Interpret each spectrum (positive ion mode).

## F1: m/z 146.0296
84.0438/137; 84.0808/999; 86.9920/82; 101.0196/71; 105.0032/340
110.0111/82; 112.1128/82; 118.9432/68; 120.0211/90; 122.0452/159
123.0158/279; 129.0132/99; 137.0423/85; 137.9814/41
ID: No confident match or formula. RT = 14 s

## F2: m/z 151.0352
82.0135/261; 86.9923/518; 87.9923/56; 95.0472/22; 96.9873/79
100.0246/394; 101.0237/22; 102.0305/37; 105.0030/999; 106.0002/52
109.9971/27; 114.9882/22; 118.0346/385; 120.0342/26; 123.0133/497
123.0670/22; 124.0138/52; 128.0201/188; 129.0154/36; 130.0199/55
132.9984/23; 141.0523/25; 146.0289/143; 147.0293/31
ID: Probably not a sample metabolite as such: magnesium adduct ion, MgC5H7N2O2+. RT = 15 s

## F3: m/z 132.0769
87.0560/153 C3H7N2O+; 87.0798/85; 90.0550/999 C3H8NO2+; 114.0673/37; 115.0497/30
132.0772/675 C4H10N3O2+ precursor
ID: [M+H]+ of C4H9N3O2, probably Creatine, CN(CC(=O)O)C(=N)N. Class: Carboxylic acids and derivatives. RT = 17 s.
Ranked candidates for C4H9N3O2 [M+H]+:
  Creatine, CN(CC(=O)O)C(=N)N (0.86)
  not listed (0.14)

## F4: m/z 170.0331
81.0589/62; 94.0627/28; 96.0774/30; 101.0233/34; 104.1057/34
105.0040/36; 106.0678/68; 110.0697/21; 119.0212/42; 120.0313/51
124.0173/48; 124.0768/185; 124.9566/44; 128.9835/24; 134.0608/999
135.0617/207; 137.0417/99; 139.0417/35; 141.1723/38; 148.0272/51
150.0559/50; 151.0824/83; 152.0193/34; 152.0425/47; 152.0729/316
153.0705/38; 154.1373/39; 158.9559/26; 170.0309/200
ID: Ion formula probably C4H9KN3O2+. This ion alone may not settle the call. Some main peaks are unassigned, so the spectrum may be mixed. RT = 17 s

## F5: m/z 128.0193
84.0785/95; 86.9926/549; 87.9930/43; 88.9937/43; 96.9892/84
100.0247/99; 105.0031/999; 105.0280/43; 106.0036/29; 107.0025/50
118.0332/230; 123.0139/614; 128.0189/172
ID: Probably not a sample metabolite as such: magnesium adduct ion, MgC3H6NO3+. RT = 17 s

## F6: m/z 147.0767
84.0445/999 C4H6NO+; 84.0800/501; 85.0255/35; 85.0656/31; 87.0437/80 C4H7O2+
102.0555/59 C4H8NO2+; 105.0043/22; 112.1141/50; 119.0299/37; 129.1373/21
130.0492/160 C5H8NO3+; 130.0914/31; 137.0424/35
ID: [M+H]+ of C5H10N2O3, probably Glutamine, NC(=O)CCC(N)C(=O)O. Class: Carboxylic acids and derivatives. RT = 18 s.
Ranked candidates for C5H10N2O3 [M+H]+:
  Glutamine, NC(=O)CCC(N)C(=O)O (0.86)
  not listed (0.14)

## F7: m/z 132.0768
87.0552/154 C3H7N2O+; 87.0782/80; 90.0549/999 C3H8NO2+; 91.0573/22; 114.0656/43 C4H8N3O+
115.0512/43; 132.0768/692 C4H10N3O2+ precursor
ID: [M+H]+ of C4H9N3O2, probably Creatine, CN(CC(=O)O)C(=N)N. Class: Carboxylic acids and derivatives. RT = 18 s.
Ranked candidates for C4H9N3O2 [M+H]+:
  Creatine, CN(CC(=O)O)C(=N)N (0.86)
  not listed (0.14)

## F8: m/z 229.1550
96.0808/102 C6H10N+; 98.0613/42; 114.0549/63 C5H8NO2+; 114.0947/22; 116.0699/17
124.0771/41; 142.0862/484 C7H12NO2+; 163.9856/11; 170.0783/15; 184.0099/17
186.0069/16; 229.1553/999 C11H21N2O3+ precursor
ID: Ion C11H21N2O3+, likely [M+H]+ of C11H20N2O3; structure open. This scan alone may not settle the call. RT = 18 s

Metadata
Species: Mus musculus
Instrument: maXis
Preparation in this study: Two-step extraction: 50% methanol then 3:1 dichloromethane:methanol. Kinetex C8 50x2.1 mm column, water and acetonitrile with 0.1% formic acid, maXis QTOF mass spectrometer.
Health: uninfected control
Material: heart tissue
Dataset: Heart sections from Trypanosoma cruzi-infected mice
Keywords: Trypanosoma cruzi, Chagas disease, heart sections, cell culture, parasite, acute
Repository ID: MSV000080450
